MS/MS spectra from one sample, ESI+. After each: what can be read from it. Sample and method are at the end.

{"SpectrumId": "S1", "Precursor": 448.2442, "Charge": "1+", "data": {"72.0814": [100, "C4H10N+"], "120.0808": [17, "C8H10N+"], "86.0968": [10, "C5H12N+"], "190.0859": [7, "C11H12NO2+"], "55.0548": [5, "C4H7+"], "74.0969": [4, "C4H12N+"], "132.1018": 3}}
Interpretation: C23H34N3O6+; most likely C23H33N3O6 as [M+H]+. No structure assigned. This scan alone may not settle the call. RT 261 s.

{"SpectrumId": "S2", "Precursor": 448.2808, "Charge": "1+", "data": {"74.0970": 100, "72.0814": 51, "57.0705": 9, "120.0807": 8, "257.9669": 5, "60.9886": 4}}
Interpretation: Candidate ion formulas, none certain: C24H38N3O5+, score 0.71; C22H43NO6P+, score 0.08. If right, neutral C24H37N3O5, [M+H]+. Under C24H38N3O5+: main product ions: 120.0807 C8H10N+, 74.0970 C4H12N+, 72.0814 C4H10N+, 57.0705 C4H9+. RT 263 s.

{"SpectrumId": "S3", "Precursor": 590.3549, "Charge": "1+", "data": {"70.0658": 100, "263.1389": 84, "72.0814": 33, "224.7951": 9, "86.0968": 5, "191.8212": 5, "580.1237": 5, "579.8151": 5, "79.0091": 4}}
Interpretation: Small ions: 86.0968 C5H12N+, 72.0814 C4H10N+, 70.0658 C4H8N+. Commonly read as 70.0658 (proline immonium), though other structures fit. RT 259 s.

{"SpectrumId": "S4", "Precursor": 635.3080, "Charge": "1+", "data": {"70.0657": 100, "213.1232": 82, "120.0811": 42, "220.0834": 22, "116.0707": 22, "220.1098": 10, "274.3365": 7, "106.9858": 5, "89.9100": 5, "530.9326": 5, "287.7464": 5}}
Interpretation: Small ions: 120.0811 C8H10N+, 116.0707 C5H10NO2+, 70.0657 C4H8N+. Commonly read as 120.0811 (phenylalanine immonium), 70.0657 (proline immonium), though other structures fit. RT 267 s.

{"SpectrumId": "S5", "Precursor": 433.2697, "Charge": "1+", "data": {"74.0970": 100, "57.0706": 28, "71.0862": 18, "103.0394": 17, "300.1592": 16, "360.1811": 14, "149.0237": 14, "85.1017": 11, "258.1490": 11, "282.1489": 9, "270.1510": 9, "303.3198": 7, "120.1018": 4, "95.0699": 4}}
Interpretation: Candidate ion formulas, none certain: C24H37N2O5+, score 0.84. If right, neutral C24H36N2O5, [M+H]+. Under C24H37N2O5+: fragment formulas: 360.1811 C20H26NO5+, 300.1592 C18H22NO3+, 258.1490 C16H20NO2+, 149.0237 C8H5O3+, 103.0394 C4H7O3+, 85.1017 C6H13+, 74.0970 C4H12N+, 71.0862 C5H11+, 57.0706 C4H9+. RT 250 s.

{"SpectrumId": "S6", "Precursor": 458.2282, "Charge": "1+", "data": {"309.0865": 100, "244.0968": [48, "C14H14NO3+"], "116.0708": [46, "C5H10NO2+"], "216.1019": [42, "C13H14NO2+"], "327.0975": [33, "C17H15N2O5+"], "440.1801": 26, "299.1029": [19, "C16H15N2O4+"], "291.0762": 17, "394.1749": 16, "70.0657": [14, "C4H8N+"], "255.0771": [12, "C14H11N2O3+"], "281.0908": [11, "C13H15NO6+•"], "72.0812": [9, "C4H10N+"], "279.0763": 8}}
Interpretation: Tentative composition C24H32N3O6+. This spectrum alone may not be enough to confirm it. RT 247 s.

{"SpectrumId": "S7", "Precursor": 625.3209, "Charge": "1+", "data": {"625.3204": [100, "precursor"], "398.2052": [86, "C20H29N3NaO4+"], "511.2896": [78, "C26H40N4NaO5+"], "512.2372": [47, "C25H35N3NaO7+"], "301.1520": 40, "138.0522": 27, "251.1351": [11, "C8H19N4O5+"], "188.0680": 11, "142.0626": [10, "C8H9NNa+"], "284.0894": 9, "369.1758": [8, "C14H26N4NaO6+"], "415.1826": [7, "C17H27N4O8+"], "154.0846": [6, "C6H13NNaO2+"], "70.0656": [5, "C4H8N+"]}}
Interpretation: C31H46N4NaO8+; most likely C31H46N4O8 as [M+Na]+. No structure assigned. RT 255 s.

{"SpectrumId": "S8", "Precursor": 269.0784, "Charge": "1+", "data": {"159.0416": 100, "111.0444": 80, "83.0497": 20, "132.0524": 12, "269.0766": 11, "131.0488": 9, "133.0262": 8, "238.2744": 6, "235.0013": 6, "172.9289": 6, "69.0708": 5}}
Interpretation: Candidate ion formulas, none certain: C9H18O7P+, score 0.51; C14H14NaO4+, score 0.19. If right, neutral C9H17O7P, [M+H]+. Under C9H18O7P+: fragment formulas: 159.0416 C3H12O5P+, 131.0488 C9H7O+, 111.0444 C6H7O2+, 83.0497 C5H7O+, 69.0708 C5H9+. RT 242 s.

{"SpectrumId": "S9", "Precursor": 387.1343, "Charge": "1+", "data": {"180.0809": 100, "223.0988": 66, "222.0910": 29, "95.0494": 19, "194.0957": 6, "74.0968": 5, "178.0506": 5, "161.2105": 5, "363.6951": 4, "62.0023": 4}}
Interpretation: Small ions: 95.0494 C6H7O+, 74.0968 C4H12N+. Candidate ion formulas, none certain: C20H20FN2O5+, score 0.12. RT 264 s.

{"SpectrumId": "S10", "Precursor": 458.2901, "Charge": "1+", "data": {"136.0757": [100, "C8H10NO+"], "86.0969": [33, "C5H12N+"], "182.0813": [31, "C9H12NO3+"], "165.0548": [30, "C9H9O3+"], "309.0864": 11, "299.1030": 10, "327.0973": 9, "74.0968": [8, "C4H12N+"], "440.1775": 8, "119.0494": [7, "C8H7O+"], "277.2149": 7, "291.0779": 7, "72.0813": [6, "C4H10N+"], "412.2841": 6}}
Interpretation: C27H40NO5+; most likely C27H39NO5 as [M+H]+. No structure assigned. RT 243 s.

{"SpectrumId": "S11", "Precursor": 559.3107, "Charge": "1+", "data": {"559.3103": [100, "precursor"], "462.2568": 35, "349.1736": 29, "416.2501": 15, "220.8165": 9, "303.1671": [9, "C12H23N4O5+"], "250.1045": [8, "C8H16N3O6+"], "330.1795": [5, "C16H25N3NaO3+"], "531.3143": 3, "70.0658": [3, "C4H8N+"], "444.2440": 3, "263.1377": [2, "C12H20N2NaO3+"], "331.1627": 2, "86.0970": [2, "C5H12N+"]}}
Interpretation: C27H44N4NaO7+; most likely C27H44N4O7 as [M+Na]+. No structure assigned. Class: Carboxylic acids and derivatives. Another ion of the same compound would help confirm this. RT 269 s.

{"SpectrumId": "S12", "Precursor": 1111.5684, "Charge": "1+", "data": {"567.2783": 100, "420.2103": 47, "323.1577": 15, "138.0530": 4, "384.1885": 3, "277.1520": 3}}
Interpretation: Tentative composition C56H80N8NaO14+. Some main peaks are unassigned, so the spectrum may be mixed. RT 258 s.

{"SpectrumId": "S13", "Precursor": 504.2708, "Charge": "1+", "data": {"136.0759": [100, "C8H10NO+"], "116.0708": [90, "C5H10NO2+"], "70.0656": [34, "C4H8N+"], "220.0131": 29, "443.3539": 5, "308.2577": 5, "80.0157": 5}}
Interpretation: Tentative composition C26H38N3O7+. RT 268 s.

{"SpectrumId": "S14", "Precursor": 404.1857, "Charge": "1+", "data": {"256.1333": [100, "C16H18NO2+"], "103.0546": [68, "C8H7+"], "228.1381": [63, "C15H18NO+"], "74.0971": [59, "C4H12N+"], "131.0492": [58, "C9H7O+"], "404.1861": [41, "precursor"], "218.9591": 30, "107.0496": [29, "C7H7O+"], "79.0545": [11, "C6H7+"], "132.0805": [11, "C9H10N+"], "218.9334": 10, "256.1050": 8, "303.3136": 7, "183.1156": 6}}
Interpretation: C25H26NO4+; most likely C25H25NO4 as [M+H]+. No structure assigned. RT 266 s.

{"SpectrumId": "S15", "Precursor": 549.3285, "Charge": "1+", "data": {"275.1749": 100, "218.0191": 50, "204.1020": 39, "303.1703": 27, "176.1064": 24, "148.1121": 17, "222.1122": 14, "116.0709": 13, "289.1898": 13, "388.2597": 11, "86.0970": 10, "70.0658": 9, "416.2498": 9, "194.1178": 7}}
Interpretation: Small ions: 148.1121 C10H14N+, 116.0709 C5H10NO2+, 86.0970 C5H12N+, 70.0658 C4H8N+. RT 269 s.

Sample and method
The study covers: Botrytis cinerea, Bacillus subtilis
MS platform: Q Exactive HF
Method: C18 LC-MS positive mode, Q Exactive HF, DDA
Study: Botrytis-Bacillus - Interaction
Tags: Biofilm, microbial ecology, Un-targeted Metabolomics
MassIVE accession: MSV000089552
